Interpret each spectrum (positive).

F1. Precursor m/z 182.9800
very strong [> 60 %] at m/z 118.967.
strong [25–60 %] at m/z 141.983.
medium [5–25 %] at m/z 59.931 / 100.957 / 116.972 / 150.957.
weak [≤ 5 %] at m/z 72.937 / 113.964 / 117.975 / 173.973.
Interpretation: Likely inorganic or metal-containing ion. (p = 0.80). It comes off at 164 s.

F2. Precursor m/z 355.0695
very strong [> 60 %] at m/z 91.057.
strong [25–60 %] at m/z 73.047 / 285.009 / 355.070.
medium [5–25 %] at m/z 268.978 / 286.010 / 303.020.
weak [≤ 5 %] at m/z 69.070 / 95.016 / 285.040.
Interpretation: Likely siloxane background ion. (p = 0.95). It comes off at 165 s.

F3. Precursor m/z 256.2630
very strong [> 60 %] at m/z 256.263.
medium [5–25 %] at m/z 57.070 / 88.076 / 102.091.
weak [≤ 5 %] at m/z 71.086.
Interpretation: [M+H]+ of C16H33NO; a weak lead is 4-Dodecylmorpholine, CCCCCCCCCCCCN1CCOCC1 or something close to it. (p = 0.59). It comes off at 166 s.
Assigned peaks: m/z 256.263 C16H34NO+ (precursor) | m/z 102.091 C5H12NO+ | m/z 88.076 C4H10NO+ | m/z 71.086 C5H11+ | m/z 57.070 C4H9+
Possible structures for C16H33NO [M+H]+ (probability): 4-Dodecylmorpholine, CCCCCCCCCCCCN1CCOCC1 59% | Palmitamide, CCCCCCCCCCCCCCCC(N)=O 9% | 4-(9,9-dimethyldecyl)morpholine, CC(C)(C)CCCCCCCCN1CCOCC1 3% | other 29%

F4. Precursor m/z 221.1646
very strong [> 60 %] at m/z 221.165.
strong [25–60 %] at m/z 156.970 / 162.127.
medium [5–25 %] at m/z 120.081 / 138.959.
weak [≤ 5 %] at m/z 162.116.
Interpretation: Likely inorganic or metal-containing ion. A better scan would help confirm this. (p = 0.78). It comes off at 167 s.

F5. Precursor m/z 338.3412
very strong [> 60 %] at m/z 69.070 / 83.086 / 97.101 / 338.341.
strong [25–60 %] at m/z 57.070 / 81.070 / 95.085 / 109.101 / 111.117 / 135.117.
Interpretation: Ion C22H44NO+, likely [M+H]+ of C22H43NO; structure open. (p = 0.95). It comes off at 171 s.
Assigned peaks: m/z 338.341 C22H44NO+ (precursor) | m/z 135.117 C10H15+ | m/z 111.117 C8H15+ | m/z 109.101 C8H13+ | m/z 97.101 C7H13+ | m/z 95.085 C7H11+ | m/z 83.086 C6H11+ | m/z 81.070 C6H9+ | m/z 69.070 C5H9+ | m/z 57.070 C4H9+

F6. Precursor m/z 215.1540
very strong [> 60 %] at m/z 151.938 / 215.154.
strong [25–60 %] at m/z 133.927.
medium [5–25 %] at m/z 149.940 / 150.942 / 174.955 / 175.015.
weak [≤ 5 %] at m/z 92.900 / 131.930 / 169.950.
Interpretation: Likely inorganic or metal-containing ion. (p = 0.80). It comes off at 172 s.

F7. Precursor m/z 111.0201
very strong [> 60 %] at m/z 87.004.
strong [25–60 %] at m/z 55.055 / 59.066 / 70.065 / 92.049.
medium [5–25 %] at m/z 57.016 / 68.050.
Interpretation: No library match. Formula: undetermined. It comes off at 173 s.

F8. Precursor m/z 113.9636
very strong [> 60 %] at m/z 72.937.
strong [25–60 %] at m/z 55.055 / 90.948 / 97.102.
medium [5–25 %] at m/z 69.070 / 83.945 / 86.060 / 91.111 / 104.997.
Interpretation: Probably not a sample metabolite as such: iron adduct ion, FeC2H4NO+. A better scan would help confirm this. (p = 0.95). It comes off at 175 s.

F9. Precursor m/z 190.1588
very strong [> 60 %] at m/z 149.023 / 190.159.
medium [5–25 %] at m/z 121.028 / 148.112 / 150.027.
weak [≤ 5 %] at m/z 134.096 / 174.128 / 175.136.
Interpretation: The ion is C13H20N+. A better scan would help confirm this. It comes off at 177 s.

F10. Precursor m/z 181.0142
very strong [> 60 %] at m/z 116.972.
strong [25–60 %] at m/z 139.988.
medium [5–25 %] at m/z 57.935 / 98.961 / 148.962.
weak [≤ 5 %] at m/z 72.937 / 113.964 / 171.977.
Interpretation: Likely inorganic or metal-containing ion. (p = 0.80). It comes off at 178 s.

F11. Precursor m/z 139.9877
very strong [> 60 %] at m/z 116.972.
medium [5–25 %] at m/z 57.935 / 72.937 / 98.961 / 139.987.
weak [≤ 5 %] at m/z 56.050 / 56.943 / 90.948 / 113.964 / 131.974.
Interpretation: Likely inorganic or metal-containing ion. (p = 0.80). It comes off at 180 s.

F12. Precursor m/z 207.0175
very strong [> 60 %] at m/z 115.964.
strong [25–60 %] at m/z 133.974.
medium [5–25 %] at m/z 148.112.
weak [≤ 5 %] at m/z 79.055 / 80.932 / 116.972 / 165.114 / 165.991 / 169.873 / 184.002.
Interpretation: Likely inorganic or metal-containing ion. (p = 0.80). It comes off at 181 s.

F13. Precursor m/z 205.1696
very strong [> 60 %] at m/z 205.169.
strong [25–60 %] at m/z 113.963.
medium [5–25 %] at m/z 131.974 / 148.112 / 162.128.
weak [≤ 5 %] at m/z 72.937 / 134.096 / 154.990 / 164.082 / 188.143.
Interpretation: The ion is C13H21N2+. A better scan would help confirm this. It comes off at 182 s.

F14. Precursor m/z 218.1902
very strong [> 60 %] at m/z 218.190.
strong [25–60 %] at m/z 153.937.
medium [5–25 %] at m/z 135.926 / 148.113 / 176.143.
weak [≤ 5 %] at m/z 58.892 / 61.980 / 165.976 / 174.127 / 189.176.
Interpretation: Ion formula probably C15H24N+. A better scan would help confirm this. It comes off at 183 s.

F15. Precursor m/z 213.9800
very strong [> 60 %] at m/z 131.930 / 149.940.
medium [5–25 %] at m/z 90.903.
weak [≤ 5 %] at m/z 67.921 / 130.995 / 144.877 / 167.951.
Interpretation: Likely inorganic or metal-containing ion. (p = 0.80). It comes off at 184 s.

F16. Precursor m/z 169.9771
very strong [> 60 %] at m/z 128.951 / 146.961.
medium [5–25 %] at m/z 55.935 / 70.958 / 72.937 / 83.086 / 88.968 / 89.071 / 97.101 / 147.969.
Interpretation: Likely inorganic or metal-containing ion. (p = 0.80). It comes off at 185 s.

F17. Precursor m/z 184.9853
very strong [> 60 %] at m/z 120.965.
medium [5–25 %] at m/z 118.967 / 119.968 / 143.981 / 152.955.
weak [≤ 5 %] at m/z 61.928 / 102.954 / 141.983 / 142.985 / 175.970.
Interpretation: Likely inorganic or metal-containing ion. (p = 0.80). It comes off at 185 s.

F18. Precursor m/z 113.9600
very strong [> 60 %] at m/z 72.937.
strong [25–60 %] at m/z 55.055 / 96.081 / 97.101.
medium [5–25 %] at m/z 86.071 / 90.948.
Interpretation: Likely inorganic or metal-containing ion. (p = 0.80). It comes off at 185 s.

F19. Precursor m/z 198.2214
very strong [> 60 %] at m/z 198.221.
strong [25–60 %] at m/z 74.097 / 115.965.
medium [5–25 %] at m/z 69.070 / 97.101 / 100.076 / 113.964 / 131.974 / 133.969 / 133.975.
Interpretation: Ion C13H28N+, likely [M+H]+ of C13H27N; structure open. It comes off at 187 s.

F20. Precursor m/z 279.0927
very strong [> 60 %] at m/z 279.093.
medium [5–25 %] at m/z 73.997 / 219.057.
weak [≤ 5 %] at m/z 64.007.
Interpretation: The ion is C18H16OP+. A better scan would help confirm this. It comes off at 187 s.

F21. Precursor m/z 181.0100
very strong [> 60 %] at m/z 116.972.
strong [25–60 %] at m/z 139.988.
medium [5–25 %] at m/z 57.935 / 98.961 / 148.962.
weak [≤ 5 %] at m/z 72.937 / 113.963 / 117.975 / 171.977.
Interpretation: Likely inorganic or metal-containing ion. (p = 0.80). It comes off at 189 s.

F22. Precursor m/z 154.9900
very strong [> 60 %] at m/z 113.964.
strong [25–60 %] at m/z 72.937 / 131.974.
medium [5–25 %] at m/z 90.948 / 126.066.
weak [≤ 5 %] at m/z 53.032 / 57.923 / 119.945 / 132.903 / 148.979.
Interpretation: Likely inorganic or metal-containing ion. (p = 0.80). It comes off at 190 s.

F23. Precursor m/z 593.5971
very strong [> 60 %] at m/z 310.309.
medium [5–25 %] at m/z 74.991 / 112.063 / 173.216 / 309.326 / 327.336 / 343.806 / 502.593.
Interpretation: [M+H]+ of C38H76N2O2; a weak lead is CCCCCCCCCCCCCCCCCC(=O)NCCNC(=O)CCCCCCCCCCCCCCCCC or something close to it. (p = 0.52). It comes off at 190 s.
Assigned peaks: m/z 327.336 C20H43N2O+ | m/z 310.309 C20H40NO+ | m/z 309.326 C20H41N2+
Possible structures for C38H76N2O2 [M+H]+ (probability): CCCCCCCCCCCCCCCCCC(=O)NCCNC(=O)CCCCCCCCCCCCCCCCC 47% | other 53%

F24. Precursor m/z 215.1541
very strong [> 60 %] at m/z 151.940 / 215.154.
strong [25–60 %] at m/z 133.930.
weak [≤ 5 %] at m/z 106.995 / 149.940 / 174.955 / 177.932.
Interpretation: Likely inorganic or metal-containing ion. (p = 0.80). It comes off at 193 s.

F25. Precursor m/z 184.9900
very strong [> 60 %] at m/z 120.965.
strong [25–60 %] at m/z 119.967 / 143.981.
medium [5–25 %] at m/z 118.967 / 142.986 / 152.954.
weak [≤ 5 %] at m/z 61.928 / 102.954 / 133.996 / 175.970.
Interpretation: Likely inorganic or metal-containing ion. (p = 0.80). It comes off at 195 s.

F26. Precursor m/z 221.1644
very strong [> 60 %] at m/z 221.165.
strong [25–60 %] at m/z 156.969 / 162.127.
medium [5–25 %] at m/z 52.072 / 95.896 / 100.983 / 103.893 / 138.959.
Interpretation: Ion formula probably C13H21N2O+. A better scan would help confirm this. It comes off at 198 s.

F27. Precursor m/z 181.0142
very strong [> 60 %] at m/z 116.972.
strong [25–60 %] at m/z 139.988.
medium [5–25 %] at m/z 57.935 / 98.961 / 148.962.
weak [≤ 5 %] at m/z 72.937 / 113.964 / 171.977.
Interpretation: Likely inorganic or metal-containing ion. (p = 0.80). It comes off at 199 s.

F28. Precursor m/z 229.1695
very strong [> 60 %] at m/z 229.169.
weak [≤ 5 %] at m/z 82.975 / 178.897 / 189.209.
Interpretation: Ion formula probably C15H21N2+. Another ion of the same compound would help confirm this. It comes off at 201 s.

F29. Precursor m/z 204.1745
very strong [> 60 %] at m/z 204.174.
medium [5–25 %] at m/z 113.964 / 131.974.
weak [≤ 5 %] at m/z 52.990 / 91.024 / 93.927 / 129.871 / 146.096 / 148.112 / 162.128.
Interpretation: Ion formula probably C14H22N+. A better scan would help confirm this. It comes off at 203 s.

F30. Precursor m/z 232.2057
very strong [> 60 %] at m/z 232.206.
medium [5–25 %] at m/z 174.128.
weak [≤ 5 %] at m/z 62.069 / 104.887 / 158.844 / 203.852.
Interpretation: Ion C16H26N+, likely [M+H]+ of C16H25N; structure open. It comes off at 204 s.

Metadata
Mass spectrometer: Q Exactive
Sample: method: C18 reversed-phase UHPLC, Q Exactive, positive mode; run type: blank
Data set: SEED - Rat Cecum
